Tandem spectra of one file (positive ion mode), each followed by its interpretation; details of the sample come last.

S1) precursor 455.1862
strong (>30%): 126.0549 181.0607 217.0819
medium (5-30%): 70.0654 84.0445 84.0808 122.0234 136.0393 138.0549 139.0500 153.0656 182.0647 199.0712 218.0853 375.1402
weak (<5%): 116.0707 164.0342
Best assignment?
[M+H]+ of C17H30N2O12; a weak lead is (NAG)(MUR)-None, CC(=O)NC1C(OC2C(CO)OC(O)C(N)C2OC(C)C(=O)O)OC(CO)C(O)C1O or something close to it. This scan alone may not settle the call. Confidence 0.68. Observed at 29 s.
Annotated peaks: m/z 70.0654 C4H8N+; m/z 84.0445 C4H6NO+; m/z 84.0808 C5H10N+; m/z 122.0234 C6H4NO2+; m/z 126.0549 C6H8NO2+; m/z 136.0393 C7H6NO2+; m/z 138.0549 C7H8NO2+; m/z 139.0500 C6H7N2O2+; m/z 153.0656 C7H9N2O2+; m/z 181.0607 C8H9N2O3+; m/z 199.0712 C8H11N2O4+; m/z 217.0819 C8H13N2O5+; m/z 375.1402 C15H23N2O9+ (loss of C2H8O3)

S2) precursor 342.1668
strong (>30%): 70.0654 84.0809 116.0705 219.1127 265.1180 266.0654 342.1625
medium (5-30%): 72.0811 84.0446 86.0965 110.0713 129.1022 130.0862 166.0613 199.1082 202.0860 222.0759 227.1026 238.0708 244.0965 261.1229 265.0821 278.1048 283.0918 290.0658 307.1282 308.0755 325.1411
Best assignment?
Reads as metal adduct ion. Confidence 0.58. Observed at 30 s.

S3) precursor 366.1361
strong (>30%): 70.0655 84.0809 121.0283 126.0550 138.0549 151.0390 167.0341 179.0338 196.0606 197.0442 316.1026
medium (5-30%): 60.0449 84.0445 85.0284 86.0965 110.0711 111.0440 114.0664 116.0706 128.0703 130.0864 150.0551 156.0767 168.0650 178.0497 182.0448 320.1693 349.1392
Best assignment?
Fragments with one fitting formula: 116.0706 C5H10NO2+, 86.0965 C5H12N+, 85.0284 C4H5O2+, 84.0809 C5H10N+, 84.0445 C4H6NO+, 70.0655 C4H8N+, 60.0449 C2H6NO+. Possible markers: 86.0965 (leucine or isoleucine immonium), 84.0809 (lysine or pipecolate immonium), 84.0445 (glutamate or glutamine fragment). Formula candidates: C12H25NNaO10+ (score 0.10, explains 94%). Observed at 28 s.

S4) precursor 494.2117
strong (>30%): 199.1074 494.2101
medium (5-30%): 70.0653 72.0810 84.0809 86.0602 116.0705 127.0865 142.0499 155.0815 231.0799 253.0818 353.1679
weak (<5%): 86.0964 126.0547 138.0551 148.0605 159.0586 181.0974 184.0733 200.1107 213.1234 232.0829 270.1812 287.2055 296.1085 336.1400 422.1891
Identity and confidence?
Fragments with one fitting formula: 142.0499 C6H8NO3+, 116.0705 C5H10NO2+, 86.0964 C5H12N+, 86.0602 C4H8NO+, 84.0809 C5H10N+, 72.0810 C4H10N+, 70.0653 C4H8N+. Possible markers: 84.0809 (lysine or pipecolate immonium), 70.0653 (proline immonium). Formula candidates: C23H32N3O9+ (score 0.33, explains 92%). Observed at 27 s.

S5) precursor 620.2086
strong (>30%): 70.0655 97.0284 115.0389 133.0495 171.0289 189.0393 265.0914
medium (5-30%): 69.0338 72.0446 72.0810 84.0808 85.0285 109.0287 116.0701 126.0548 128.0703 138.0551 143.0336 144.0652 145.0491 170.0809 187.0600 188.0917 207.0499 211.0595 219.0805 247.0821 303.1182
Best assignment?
Fragments with one fitting formula: 144.0652 C6H10NO3+, 116.0701 C5H10NO2+, 115.0389 C5H7O3+, 85.0285 C4H5O2+, 84.0808 C5H10N+, 72.0810 C4H10N+, 72.0446 C3H6NO+, 70.0655 C4H8N+, 69.0338 C4H5O+. Possible markers: 84.0808 (lysine or pipecolate immonium), 70.0655 (proline immonium). Observed at 30 s.

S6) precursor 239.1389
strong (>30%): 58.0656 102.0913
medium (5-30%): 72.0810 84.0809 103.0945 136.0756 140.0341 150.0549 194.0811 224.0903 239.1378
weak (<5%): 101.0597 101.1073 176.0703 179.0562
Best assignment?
The ion is C12H19N2O3+. This scan alone may not settle the call. Confidence 0.96. Observed at 28 s.
Annotated peaks: m/z 58.0656 C3H8N+; m/z 72.0810 C4H10N+; m/z 84.0809 C5H10N+; m/z 102.0913 C5H12NO+; m/z 136.0756 C8H10NO+; m/z 140.0341 C6H6NO3+ (loss of C6H13N); m/z 150.0549 C8H8NO2+ (loss of C4H11NO); m/z 194.0811 C10H12NO3+ (loss of C2H7N); m/z 239.1378 C12H19N2O3+ precursor

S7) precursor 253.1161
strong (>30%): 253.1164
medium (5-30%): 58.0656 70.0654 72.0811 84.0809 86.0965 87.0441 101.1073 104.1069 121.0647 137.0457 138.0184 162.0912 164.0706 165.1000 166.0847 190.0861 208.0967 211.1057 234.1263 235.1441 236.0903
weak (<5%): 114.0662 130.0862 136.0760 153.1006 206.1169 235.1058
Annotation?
Tentatively N,N'-Diacetyl-lysine, CC(=O)NCCCCC(NC(C)=O)C(=O)O (C10H18N2O4, [M+Na]+). Confidence 0.61. Observed at 35 s.
Annotated peaks: m/z 58.0656 C3H8N+; m/z 70.0654 C4H8N+; m/z 72.0811 C4H10N+; m/z 84.0809 C5H10N+; m/z 86.0965 C5H12N+; m/z 87.0441 C4H7O2+; m/z 101.1073 C5H13N2+; m/z 104.1069 C5H14NO+; m/z 121.0647 C8H9O+; m/z 130.0862 C6H12NO2+; m/z 136.0760 C8H10NO+; m/z 138.0184 C6H4NO3+; m/z 153.1006 C6H14N2NaO+; m/z 162.0912 C10H12NO+ (loss of H6NNaO3); m/z 164.0706 C9H10NO2+ (loss of CH8NNaO2); m/z 165.1000 C7H14N2NaO+ (loss of C3H4O3); m/z 166.0847 C7H13NNaO2+ (loss of C3H5NO2); m/z 211.1057 C8H16N2NaO3+ (loss of C2H2O); m/z 235.1058 C10H16N2NaO3+ (loss of H2O); m/z 236.0903 C10H15NNaO4+ (loss of NH3); m/z 253.1164 C10H18N2NaO4+ precursor
Ranked candidates for C10H18N2O4 [M+Na]+: N,N'-Diacetyl-lysine, CC(=O)NCCCCC(NC(C)=O)C(=O)O 0.61; none of these 0.39

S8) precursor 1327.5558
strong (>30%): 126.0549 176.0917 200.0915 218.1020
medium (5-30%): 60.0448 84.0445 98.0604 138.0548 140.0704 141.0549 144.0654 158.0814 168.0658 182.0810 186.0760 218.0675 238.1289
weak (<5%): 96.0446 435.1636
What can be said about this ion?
Fragments with one fitting formula: 144.0654 C6H10NO3+, 98.0604 C5H8NO+, 84.0445 C4H6NO+, 60.0448 C2H6NO+. Possible markers: 84.0445 (glutamate or glutamine fragment). Observed at 37 s.

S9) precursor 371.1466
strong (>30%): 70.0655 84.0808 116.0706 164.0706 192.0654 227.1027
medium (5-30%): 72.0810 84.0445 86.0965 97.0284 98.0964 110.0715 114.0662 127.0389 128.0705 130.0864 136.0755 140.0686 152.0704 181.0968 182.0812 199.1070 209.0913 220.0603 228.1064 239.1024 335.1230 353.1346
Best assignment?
Ion formula probably C16H23N2O8+. Confidence 0.50. Observed at 35 s.
Annotated peaks: m/z 70.0655 C4H8N+; m/z 72.0810 C4H10N+; m/z 84.0445 C4H6NO+; m/z 84.0808 C5H10N+; m/z 86.0965 C5H12N+; m/z 97.0284 C5H5O2+; m/z 98.0964 C6H12N+; m/z 116.0706 C5H10NO2+; m/z 127.0389 C6H7O3+; m/z 128.0705 C6H10NO2+; m/z 130.0864 C6H12NO2+; m/z 136.0755 C8H10NO+; m/z 152.0704 C8H10NO2+; m/z 164.0706 C9H10NO2+; m/z 181.0968 C9H13N2O2+; m/z 182.0812 C9H12NO3+; m/z 192.0654 C10H10NO3+; m/z 199.1070 C9H15N2O3+; m/z 209.0913 C10H13N2O3+; m/z 220.0603 C11H10NO4+; m/z 227.1027 C10H15N2O4+; m/z 239.1024 C11H15N2O4+; m/z 335.1230 C16H19N2O6+ (loss of 2 H2O); m/z 353.1346 C16H21N2O7+ (loss of H2O)

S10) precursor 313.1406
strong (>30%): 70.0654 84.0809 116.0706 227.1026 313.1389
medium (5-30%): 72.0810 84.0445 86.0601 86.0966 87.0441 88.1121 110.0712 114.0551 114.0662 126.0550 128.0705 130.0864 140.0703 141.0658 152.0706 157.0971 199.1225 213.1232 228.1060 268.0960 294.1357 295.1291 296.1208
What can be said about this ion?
Mass differences fit H2O to 295.1291. Fragments with one fitting formula: 116.0706 C5H10NO2+, 114.0551 C5H8NO2+, 88.1121 C5H14N+, 87.0441 C4H7O2+, 86.0966 C5H12N+, 86.0601 C4H8NO+, 84.0809 C5H10N+, 84.0445 C4H6NO+, 72.0810 C4H10N+, 70.0654 C4H8N+. Possible markers: 84.0809 (lysine or pipecolate immonium), 70.0654 (proline immonium). Observed at 31 s.

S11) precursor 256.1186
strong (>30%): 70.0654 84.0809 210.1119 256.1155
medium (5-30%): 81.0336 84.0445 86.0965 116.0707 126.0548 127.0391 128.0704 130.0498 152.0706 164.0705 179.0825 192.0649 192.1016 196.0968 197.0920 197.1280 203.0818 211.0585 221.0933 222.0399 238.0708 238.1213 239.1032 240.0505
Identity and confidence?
Mass differences fit C2H4O2 to 196.0968, CH2O2 + H2O to 192.1016. Fragments with one fitting formula: 130.0498 C5H8NO3+, 116.0707 C5H10NO2+, 86.0965 C5H12N+, 84.0809 C5H10N+, 84.0445 C4H6NO+, 70.0654 C4H8N+. Possible markers: 86.0965 (leucine or isoleucine immonium), 84.0809 (lysine or pipecolate immonium), 84.0445 (glutamate or glutamine fragment). Formula candidates: C12H18NO5+ (score 0.47, explains 60%). Observed at 34 s.

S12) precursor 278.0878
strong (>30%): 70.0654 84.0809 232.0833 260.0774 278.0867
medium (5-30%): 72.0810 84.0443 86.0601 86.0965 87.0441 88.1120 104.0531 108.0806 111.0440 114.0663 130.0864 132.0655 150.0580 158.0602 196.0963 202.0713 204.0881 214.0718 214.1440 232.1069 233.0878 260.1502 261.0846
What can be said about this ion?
Mass differences fit H2O to 260.0774, CH2O2 to 232.0833, CH2O2 + H2O to 214.0718, C2H2O3 to 204.0881. Fragments with one fitting formula: 132.0655 C5H10NO3+, 88.1120 C5H14N+, 87.0441 C4H7O2+, 86.0965 C5H12N+, 86.0601 C4H8NO+, 84.0809 C5H10N+, 84.0443 C4H6NO+, 72.0810 C4H10N+, 70.0654 C4H8N+. Possible markers: 86.0965 (leucine or isoleucine immonium), 84.0809 (lysine or pipecolate immonium), 70.0654 (proline immonium). Formula candidates: C11H20NO3S2+ (score 0.10, explains 80%). Observed at 32 s.

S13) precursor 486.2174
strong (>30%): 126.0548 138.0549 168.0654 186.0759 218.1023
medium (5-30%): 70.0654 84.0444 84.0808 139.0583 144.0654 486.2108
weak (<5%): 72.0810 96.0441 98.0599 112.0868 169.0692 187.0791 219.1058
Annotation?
Ion formula probably C19H36NO13+. Confidence 0.59. Observed at 33 s.
Annotated peaks: m/z 70.0654 C4H8N+; m/z 84.0444 C4H6NO+; m/z 84.0808 C5H10N+; m/z 98.0599 C5H8NO+; m/z 126.0548 C6H8NO2+; m/z 138.0549 C7H8NO2+; m/z 144.0654 C6H10NO3+; m/z 168.0654 C8H10NO3+; m/z 186.0759 C8H12NO4+; m/z 218.1023 C9H16NO5+

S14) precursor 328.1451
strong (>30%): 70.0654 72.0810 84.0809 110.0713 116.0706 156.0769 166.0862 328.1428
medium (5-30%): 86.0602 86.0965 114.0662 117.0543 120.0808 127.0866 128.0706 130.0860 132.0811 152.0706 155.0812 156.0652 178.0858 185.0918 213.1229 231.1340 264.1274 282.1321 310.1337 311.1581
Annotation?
Mass differences fit H2O to 310.1337. Fragments with one fitting formula: 132.0811 C9H10N+, 120.0808 C8H10N+, 117.0543 C5H9O3+, 116.0706 C5H10NO2+, 86.0965 C5H12N+, 86.0602 C4H8NO+, 84.0809 C5H10N+, 72.0810 C4H10N+, 70.0654 C4H8N+. Possible markers: 120.0808 (phenylalanine immonium), 86.0965 (leucine or isoleucine immonium), 84.0809 (lysine or pipecolate immonium). Observed at 33 s.

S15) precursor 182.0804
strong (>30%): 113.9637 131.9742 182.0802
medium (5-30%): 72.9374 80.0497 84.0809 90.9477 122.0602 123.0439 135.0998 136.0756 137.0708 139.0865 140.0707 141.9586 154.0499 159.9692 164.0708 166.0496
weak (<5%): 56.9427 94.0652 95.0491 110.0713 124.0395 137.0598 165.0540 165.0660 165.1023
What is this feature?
Ion formula probably C9H12NO3+. This scan alone may not settle the call. Much of the strong signal is not assigned to this ion. Observed at 36 s.

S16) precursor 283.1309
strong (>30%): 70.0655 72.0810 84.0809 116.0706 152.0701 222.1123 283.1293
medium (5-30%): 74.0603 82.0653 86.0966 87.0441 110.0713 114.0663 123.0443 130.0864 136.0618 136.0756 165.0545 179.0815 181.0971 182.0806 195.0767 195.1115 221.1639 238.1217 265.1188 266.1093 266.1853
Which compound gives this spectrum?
Ion formula probably C13H19N2O5+. Confidence 0.72. Observed at 34 s.
Annotated peaks: m/z 70.0655 C4H8N+; m/z 72.0810 C4H10N+; m/z 74.0603 C3H8NO+; m/z 82.0653 C5H8N+; m/z 84.0809 C5H10N+; m/z 86.0966 C5H12N+; m/z 87.0441 C4H7O2+; m/z 116.0706 C5H10NO2+; m/z 123.0443 C7H7O2+; m/z 130.0864 C6H12NO2+; m/z 136.0756 C8H10NO+; m/z 152.0701 C8H10NO2+; m/z 165.0545 C9H9O3+; m/z 179.0815 C9H11N2O2+; m/z 181.0971 C9H13N2O2+; m/z 182.0806 C9H12NO3+; m/z 195.0767 C9H11N2O3+ (loss of C4H8O2); m/z 195.1115 C10H15N2O2+ (loss of C3H4O3); m/z 222.1123 C12H16NO3+ (loss of CH3NO2); m/z 265.1188 C13H17N2O4+ (loss of H2O); m/z 283.1293 C13H19N2O5+ precursor

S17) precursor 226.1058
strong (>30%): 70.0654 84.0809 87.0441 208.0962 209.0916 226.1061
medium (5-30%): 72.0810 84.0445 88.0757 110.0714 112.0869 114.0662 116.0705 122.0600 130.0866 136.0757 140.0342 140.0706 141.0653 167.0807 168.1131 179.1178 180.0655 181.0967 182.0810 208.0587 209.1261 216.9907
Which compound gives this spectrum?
Ion formula probably C11H16NO4+. This scan alone may not settle the call. Confidence 0.85. Observed at 27 s.
Annotated peaks: m/z 70.0654 C4H8N+; m/z 72.0810 C4H10N+; m/z 84.0445 C4H6NO+; m/z 84.0809 C5H10N+; m/z 87.0441 C4H7O2+; m/z 88.0757 C4H10NO+; m/z 116.0705 C5H10NO2+; m/z 122.0600 C7H8NO+; m/z 130.0866 C6H12NO2+ (loss of C5H4O2); m/z 136.0757 C8H10NO+ (loss of C3H6O3); m/z 140.0342 C6H6NO3+ (loss of C5H10O); m/z 140.0706 C7H10NO2+ (loss of C4H6O2); m/z 180.0655 C9H10NO3+ (loss of C2H6O); m/z 182.0810 C9H12NO3+ (loss of C2H4O); m/z 208.0962 C11H14NO3+ (loss of H2O); m/z 226.1061 C11H16NO4+ precursor

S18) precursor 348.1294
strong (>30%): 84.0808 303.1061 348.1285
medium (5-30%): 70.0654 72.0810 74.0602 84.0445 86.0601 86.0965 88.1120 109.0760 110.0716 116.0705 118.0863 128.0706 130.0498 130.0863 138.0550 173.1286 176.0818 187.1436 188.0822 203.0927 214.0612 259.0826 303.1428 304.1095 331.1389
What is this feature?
Ion formula probably C14H22NO9+. This scan alone may not settle the call. Confidence 0.87. Observed at 32 s.
Annotated peaks: m/z 188.0822 C12H12O2+•; m/z 203.0927 C9H15O5+; m/z 214.0612 C13H10O3+•; m/z 259.0826 C11H15O7+ (loss of C3H7NO2); m/z 303.1061 C13H19O8+ (loss of CH3NO); m/z 348.1285 C14H22NO9+ precursor

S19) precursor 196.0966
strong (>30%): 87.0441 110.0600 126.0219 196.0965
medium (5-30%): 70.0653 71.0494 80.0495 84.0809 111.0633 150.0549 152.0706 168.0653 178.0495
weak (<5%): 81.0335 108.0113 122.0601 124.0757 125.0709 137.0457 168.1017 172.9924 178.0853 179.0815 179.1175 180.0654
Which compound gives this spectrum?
Ion C10H14NO3+, likely [M+H]+ of C10H13NO3; structure open. Confidence 0.84. Observed at 29 s.
Annotated peaks: m/z 70.0653 C4H8N+; m/z 71.0494 C4H7O+; m/z 80.0495 C5H6N+; m/z 84.0809 C5H10N+; m/z 87.0441 C4H7O2+; m/z 110.0600 C6H8NO+ (loss of C4H6O2); m/z 122.0601 C7H8NO+ (loss of C3H6O2); m/z 124.0757 C7H10NO+ (loss of C3H4O2); m/z 150.0549 C8H8NO2+ (loss of C2H6O); m/z 152.0706 C8H10NO2+ (loss of C2H4O); m/z 168.0653 C8H10NO3+ (loss of C2H4); m/z 168.1017 C9H14NO2+ (loss of CO); m/z 178.0853 C10H12NO2+ (loss of H2O); m/z 196.0965 C10H14NO3+ precursor

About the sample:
Organism or sample type: Mus musculus
MS platform: Q Exactive
Preparation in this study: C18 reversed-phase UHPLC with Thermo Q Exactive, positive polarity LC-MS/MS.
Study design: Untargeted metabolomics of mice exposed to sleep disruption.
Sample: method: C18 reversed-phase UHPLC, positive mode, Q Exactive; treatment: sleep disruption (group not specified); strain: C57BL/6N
Title: ONR MouseStudy
Keywords: Sleep disruption
MassIVE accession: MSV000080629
